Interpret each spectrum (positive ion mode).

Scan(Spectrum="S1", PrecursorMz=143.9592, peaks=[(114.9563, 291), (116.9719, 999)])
Likely inorganic or metal-containing ion. A better scan would help confirm this.

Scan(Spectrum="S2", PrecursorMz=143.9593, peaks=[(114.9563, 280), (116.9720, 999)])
Likely inorganic or metal-containing ion. A better scan would help confirm this.

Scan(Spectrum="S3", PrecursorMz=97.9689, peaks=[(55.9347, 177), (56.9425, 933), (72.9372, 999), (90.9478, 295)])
Likely inorganic or metal-containing ion.
